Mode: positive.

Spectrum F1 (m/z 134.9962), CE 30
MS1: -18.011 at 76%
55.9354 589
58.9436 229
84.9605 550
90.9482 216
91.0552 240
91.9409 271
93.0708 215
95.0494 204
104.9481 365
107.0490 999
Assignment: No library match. No confident formula. Retention 0.1 min.

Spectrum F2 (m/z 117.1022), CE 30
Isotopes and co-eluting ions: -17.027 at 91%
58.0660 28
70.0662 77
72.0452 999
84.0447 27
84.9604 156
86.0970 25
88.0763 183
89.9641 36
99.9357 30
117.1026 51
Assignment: C5H13N2O+; most likely C5H12N2O as [M+H]+. No structure assigned. Estimated probability 0.90. Retention 0.1 min.
Ranked candidates for C5H12N2O [M+H]+: Tetramethylurea, CN(C)C(=O)N(C)C: 33%; 3-amino-N,N-dimethylpropanamide, CN(C)C(=O)CCN: 3%; other: 64%
Peak assignments: 70.0662 C4H8N+ loss of CH5NO; 72.0452 C3H6NO+ loss of C2H7N; 88.0763 C4H10NO+ loss of CH3N; 117.1026 C5H13N2O+ precursor

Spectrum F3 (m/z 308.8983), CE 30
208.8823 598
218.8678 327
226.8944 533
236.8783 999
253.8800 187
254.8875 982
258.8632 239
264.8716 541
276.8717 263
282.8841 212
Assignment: Reads as inorganic or metal-containing ion. Estimated probability 0.80. Retention 0.1 min.

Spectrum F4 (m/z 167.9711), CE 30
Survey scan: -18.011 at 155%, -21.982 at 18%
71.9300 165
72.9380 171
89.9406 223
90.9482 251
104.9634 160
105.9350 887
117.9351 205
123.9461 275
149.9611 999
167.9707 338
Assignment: Reads as inorganic or metal-containing ion. Estimated probability 0.80. Retention 0.1 min.

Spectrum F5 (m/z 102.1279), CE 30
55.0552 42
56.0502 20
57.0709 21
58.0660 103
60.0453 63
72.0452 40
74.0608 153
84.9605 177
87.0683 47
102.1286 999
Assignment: The ion is C6H16N+. A better scan would help confirm this. Retention 0.0 min.

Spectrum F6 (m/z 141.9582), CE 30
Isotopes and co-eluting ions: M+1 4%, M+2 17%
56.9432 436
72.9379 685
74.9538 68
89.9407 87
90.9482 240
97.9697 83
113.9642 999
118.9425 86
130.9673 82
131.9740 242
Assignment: Reads as inorganic or metal-containing ion. Estimated probability 0.80. Retention 0.1 min.

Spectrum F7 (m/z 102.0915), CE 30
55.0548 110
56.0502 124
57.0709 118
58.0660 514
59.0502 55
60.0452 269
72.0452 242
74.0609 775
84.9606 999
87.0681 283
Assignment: The ion is C5H12NO+. Estimated probability 0.99. Retention 0.0 min.
Peak assignments: 55.0548 C4H7+ loss of CH5NO; 56.0502 C3H6N+ loss of C2H6O; 57.0709 C4H9+ loss of CH3NO; 58.0660 C3H8N+ loss of C2H4O; 59.0502 C3H7O+ loss of C2H5N; 60.0452 C2H6NO+ loss of C3H6; 72.0452 C3H6NO+ loss of C2H6; 74.0609 C3H8NO+ loss of C2H4

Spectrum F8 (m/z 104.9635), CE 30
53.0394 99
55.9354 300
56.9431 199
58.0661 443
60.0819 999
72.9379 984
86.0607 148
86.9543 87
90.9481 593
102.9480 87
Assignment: Reads as iron adduct ion (FeCH5O2+). Estimated probability 0.97. Retention 0.0 min.

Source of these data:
Organism: Homo sapiens
Acquired on: Agilent 6545 QTOF
Sample metadata: extract: 80% methanol; strain: MDA-MB-231; material: breast cancer cells; genotype: control (empty vector); chromatography: Reversed phase; Agilent InfityLab Poroshell 120 SB-C18 (100 x 2.1mm, 2.7um)
Title: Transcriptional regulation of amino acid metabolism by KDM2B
